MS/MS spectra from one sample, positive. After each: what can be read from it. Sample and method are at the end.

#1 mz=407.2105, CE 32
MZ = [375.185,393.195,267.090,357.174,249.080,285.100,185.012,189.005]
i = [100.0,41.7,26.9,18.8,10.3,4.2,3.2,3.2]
Reads as metal adduct ion. Confidence 0.52. RT = 786 s

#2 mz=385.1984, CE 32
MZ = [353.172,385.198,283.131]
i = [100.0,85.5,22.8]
Ion formula probably C21H30NaO5+. Confidence 0.76. RT = 786 s.
Ranked candidates for C21H30O5 [M+Na]+: 0.15 Eurotiumide G, CCCCCC1OC(OC)c2c3c(cc(O)c2C1OC)C=CC(C)(C)O3 | 0.85 something else
Assigned peaks: m/z 385.198 C21H30NaO5+ (precursor) | m/z 353.172 C20H26NaO4+ loss of CH4O | m/z 283.131 C16H20NaO3+

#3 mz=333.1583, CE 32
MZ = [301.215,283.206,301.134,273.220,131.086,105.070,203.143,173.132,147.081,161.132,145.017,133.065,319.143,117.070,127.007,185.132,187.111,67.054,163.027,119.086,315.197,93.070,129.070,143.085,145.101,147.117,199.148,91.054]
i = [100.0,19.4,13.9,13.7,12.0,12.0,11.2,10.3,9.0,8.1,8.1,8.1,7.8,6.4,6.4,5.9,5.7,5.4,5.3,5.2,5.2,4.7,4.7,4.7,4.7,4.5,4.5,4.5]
Small ions: 173.132 C13H17+, 131.086 C10H11+, 119.086 C9H11+, 117.070 C9H9+, 105.070 C8H9+, 67.054 C5H7+. The spectrum may be mixed. RT = 787 s

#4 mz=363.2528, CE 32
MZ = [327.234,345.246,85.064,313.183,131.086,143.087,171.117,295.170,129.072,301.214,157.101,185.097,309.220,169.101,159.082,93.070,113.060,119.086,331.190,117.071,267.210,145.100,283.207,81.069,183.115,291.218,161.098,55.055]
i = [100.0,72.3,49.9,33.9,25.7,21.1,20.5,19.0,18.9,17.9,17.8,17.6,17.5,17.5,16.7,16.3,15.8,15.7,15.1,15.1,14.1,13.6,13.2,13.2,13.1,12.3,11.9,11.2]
The ion is C22H35O4+. RT = 787 s

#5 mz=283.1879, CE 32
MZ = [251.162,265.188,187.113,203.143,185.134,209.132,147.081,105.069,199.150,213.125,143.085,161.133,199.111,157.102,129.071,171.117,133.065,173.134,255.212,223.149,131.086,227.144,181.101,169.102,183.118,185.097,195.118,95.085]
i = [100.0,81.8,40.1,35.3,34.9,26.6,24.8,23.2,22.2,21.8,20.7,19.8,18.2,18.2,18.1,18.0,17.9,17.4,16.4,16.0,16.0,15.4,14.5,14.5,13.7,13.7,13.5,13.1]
Ion formula probably C14H28NaO4+. A better scan would help confirm this. RT = 787 s

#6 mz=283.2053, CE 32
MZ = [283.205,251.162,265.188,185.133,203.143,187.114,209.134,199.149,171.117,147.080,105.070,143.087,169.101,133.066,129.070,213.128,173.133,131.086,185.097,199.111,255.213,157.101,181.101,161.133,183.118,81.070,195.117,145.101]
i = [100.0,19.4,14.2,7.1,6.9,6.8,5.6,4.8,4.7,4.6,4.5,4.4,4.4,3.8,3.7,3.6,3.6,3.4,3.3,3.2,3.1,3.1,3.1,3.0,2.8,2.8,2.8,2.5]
Ion formula probably C20H27O+. Confidence 0.78. The spectrum may be mixed. RT = 787 s.
Assigned peaks: m/z 283.205 C20H27O+ (precursor) | m/z 213.128 C15H17O+ loss of C5H10 | m/z 203.143 C14H19O+ loss of C6H8 | m/z 199.111 C14H15O+ loss of C6H12 | m/z 195.117 C15H15+ loss of C5H12O | m/z 185.133 C14H17+ loss of C6H10O | m/z 185.097 C13H13O+ loss of C7H14 | m/z 183.118 C14H15+ | m/z 181.101 C14H13+ | m/z 173.133 C13H17+ | m/z 171.117 C13H15+ | m/z 169.101 C13H13+ | m/z 161.133 C12H17+ | m/z 157.101 C12H13+ | m/z 147.080 C10H11O+ | m/z 145.101 C11H13+ | m/z 143.087 C11H11+ | m/z 131.086 C10H11+ | m/z 129.070 C10H9+ | m/z 105.070 C8H9+ | m/z 81.070 C6H9+

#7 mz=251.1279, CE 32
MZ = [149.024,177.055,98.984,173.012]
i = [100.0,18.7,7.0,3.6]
Ion C14H19O4+, likely [M+H]+ of C14H18O4; structure open. Likely class: Benzene and substituted derivatives. Confidence 0.98. The spectrum may be mixed. RT = 787 s.
Ranked candidates for C14H18O4 [M+H]+: 0.07 2-O-butyl 1-O-ethyl benzene-1,2-dicarboxylate, CCCCOC(=O)c1ccccc1C(=O)OCC | 0.04 1-O-ethyl 2-O-(2-methylpropyl) benzene-1,2-dicarboxylate, CCOC(=O)c1ccccc1C(=O)OCC(C)C | 0.89 something else
Assigned peaks: m/z 177.055 C10H9O3+ loss of C4H10O | m/z 149.024 C8H5O3+

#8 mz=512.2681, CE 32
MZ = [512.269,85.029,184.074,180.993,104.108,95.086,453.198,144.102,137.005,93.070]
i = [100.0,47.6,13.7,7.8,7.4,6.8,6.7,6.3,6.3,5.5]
Ion formula probably C26H42NO7S+. A better scan would help confirm this. Confidence 0.71. RT = 788 s.
Ranked candidates: 0.17 CC(CCC(=O)NCC(=O)O)C1CCC2C3CC=C4CC(OS(=O)(=O)O)CCC4(C)C3CCC12C as [M+H]+ | 0.03 CC(CCC(=O)NCC(=O)O)C1CCC2C3C(O)CC4CC(OS(=O)(=O)O)CCC4(C)C3CCC12C as [M+H-H2O]+ | 0.80 something else
Assigned peaks: m/z 512.269 C26H42NO7S+ (precursor) | m/z 184.074 C9H12O4+• | m/z 144.102 C7H14NO2+ | m/z 137.005 C7H5OS+ | m/z 95.086 C7H11+ | m/z 93.070 C7H9+ | m/z 85.029 C4H5O2+

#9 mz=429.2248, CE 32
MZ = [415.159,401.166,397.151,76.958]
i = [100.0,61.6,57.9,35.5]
Ion formula probably C23H34NaO6+. Another ion of the same compound would help confirm this. RT = 788 s

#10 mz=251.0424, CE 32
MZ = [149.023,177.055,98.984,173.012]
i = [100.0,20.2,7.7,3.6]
No annotation. The spectrum may be mixed. RT = 788 s

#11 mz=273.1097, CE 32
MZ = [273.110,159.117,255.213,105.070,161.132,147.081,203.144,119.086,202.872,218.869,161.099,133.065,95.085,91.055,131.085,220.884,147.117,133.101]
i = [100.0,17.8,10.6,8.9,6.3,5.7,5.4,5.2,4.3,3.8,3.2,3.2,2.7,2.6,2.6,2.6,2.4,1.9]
[M+Na]+ of C14H18O4; a weak lead is Dipropyl phthalate, CCCOC(=O)c1ccccc1C(=O)OCCC or something close to it. Likely class: Benzene and substituted derivatives. Another ion of the same compound would help confirm this. Confidence 0.68. RT = 789 s.
Assigned peaks: m/z 273.110 C14H18NaO4+ (precursor) | m/z 161.132 C12H17+ | m/z 159.117 C12H15+ | m/z 147.117 C11H15+ | m/z 147.081 C10H11O+ | m/z 133.101 C10H13+ | m/z 133.065 C9H9O+ | m/z 131.085 C10H11+ | m/z 119.086 C9H11+ | m/z 105.070 C8H9+ | m/z 95.085 C7H11+ | m/z 91.055 C7H7+

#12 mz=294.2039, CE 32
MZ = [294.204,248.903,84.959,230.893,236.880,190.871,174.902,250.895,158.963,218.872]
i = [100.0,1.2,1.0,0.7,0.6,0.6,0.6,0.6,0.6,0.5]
The ion is C15H29NNaO3+. Another ion of the same compound would help confirm this. RT = 789 s

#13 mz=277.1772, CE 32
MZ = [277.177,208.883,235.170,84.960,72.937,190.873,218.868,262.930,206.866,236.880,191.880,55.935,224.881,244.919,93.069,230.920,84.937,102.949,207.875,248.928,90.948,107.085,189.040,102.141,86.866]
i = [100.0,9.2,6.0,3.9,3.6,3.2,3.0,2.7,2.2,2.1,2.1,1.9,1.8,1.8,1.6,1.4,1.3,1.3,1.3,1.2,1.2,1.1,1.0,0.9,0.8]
The ion is C15H26NaO3+. Another ion of the same compound would help confirm this. The spectrum may be mixed. RT = 789 s

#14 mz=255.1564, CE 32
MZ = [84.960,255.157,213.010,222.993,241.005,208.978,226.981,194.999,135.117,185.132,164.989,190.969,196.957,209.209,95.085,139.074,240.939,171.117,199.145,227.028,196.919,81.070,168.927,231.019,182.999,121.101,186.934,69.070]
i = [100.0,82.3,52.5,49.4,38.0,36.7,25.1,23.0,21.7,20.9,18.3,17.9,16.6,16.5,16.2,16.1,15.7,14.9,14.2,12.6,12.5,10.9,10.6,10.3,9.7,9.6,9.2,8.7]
Small ions: 69.070 C5H9+. The spectrum may be mixed. RT = 790 s

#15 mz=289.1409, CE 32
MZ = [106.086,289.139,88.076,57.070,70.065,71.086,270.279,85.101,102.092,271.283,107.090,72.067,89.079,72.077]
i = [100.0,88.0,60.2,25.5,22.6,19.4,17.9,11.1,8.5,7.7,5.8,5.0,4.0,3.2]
Small ions: 106.086 C4H12NO2+, 102.092 C5H12NO+, 88.076 C4H10NO+, 85.101 C6H13+, 71.086 C5H11+, 70.065 C4H8N+, 57.070 C4H9+. Commonly read as 70.065 (proline immonium), though other structures fit. The spectrum may be mixed. RT = 791 s

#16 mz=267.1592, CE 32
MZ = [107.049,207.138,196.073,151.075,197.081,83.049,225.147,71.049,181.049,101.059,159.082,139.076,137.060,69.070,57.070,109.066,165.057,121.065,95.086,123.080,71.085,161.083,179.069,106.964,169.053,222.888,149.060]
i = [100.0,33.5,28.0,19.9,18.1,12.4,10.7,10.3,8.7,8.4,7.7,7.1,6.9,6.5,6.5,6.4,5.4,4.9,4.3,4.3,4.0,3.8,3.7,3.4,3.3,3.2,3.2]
Precursor loses C2H4O2 to 207.138. Candidate ion formulas, none certain: C15H23O4+ (84% of fragment height). Assuming C15H23O4+: main product ions: 207.138 C13H19O2+, 197.081 C10H13O4+, 181.049 C9H9O4+, 151.075 C9H11O2+, 139.076 C8H11O2+, 137.060 C8H9O2+, 123.080 C8H11O+, 121.065 C8H9O+, 109.066 C7H9O+, 107.049 C7H7O+, 101.059 C5H9O2+, 95.086 C7H11+, 83.049 C5H7O+, 71.085 C5H11+, 71.049 C4H7O+, 69.070 C5H9+, 57.070 C4H9+. RT = 791 s

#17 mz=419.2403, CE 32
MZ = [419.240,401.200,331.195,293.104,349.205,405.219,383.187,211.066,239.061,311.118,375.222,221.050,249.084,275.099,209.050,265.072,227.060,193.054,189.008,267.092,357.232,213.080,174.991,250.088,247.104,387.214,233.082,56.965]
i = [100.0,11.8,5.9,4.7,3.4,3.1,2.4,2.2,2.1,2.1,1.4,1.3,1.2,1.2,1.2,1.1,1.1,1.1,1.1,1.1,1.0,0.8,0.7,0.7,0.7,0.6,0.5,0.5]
Ion formula probably C22H36NaO6+. Another ion of the same compound would help confirm this. The spectrum may be mixed. RT = 791 s

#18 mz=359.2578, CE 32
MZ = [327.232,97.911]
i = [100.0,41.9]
The ion is C23H35O3+. A better scan would help confirm this. Confidence 0.92. The spectrum may be mixed. RT = 791 s.
Ranked candidates for C23H34O3 [M+H]+: 0.11 Dasyscyphin B, COCc1cc(O)c2c(c1O)C1(C)CCC3C(C)(C)CCCC3(C)C1C2 | 0.89 something else
Assigned peaks: m/z 327.232 C22H31O2+ loss of CH4O

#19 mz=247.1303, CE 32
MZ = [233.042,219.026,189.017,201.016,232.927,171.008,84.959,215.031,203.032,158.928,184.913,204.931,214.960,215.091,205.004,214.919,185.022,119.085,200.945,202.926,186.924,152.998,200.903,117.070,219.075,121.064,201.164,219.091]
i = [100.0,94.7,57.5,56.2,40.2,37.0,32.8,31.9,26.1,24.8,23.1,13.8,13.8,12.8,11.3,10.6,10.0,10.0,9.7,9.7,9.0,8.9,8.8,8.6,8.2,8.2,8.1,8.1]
Small ions: 119.085 C9H11+. The spectrum may be mixed. RT = 791 s

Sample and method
Mass spectrometer: Thermo Q Exactive HF-X Orbitrap
Preparation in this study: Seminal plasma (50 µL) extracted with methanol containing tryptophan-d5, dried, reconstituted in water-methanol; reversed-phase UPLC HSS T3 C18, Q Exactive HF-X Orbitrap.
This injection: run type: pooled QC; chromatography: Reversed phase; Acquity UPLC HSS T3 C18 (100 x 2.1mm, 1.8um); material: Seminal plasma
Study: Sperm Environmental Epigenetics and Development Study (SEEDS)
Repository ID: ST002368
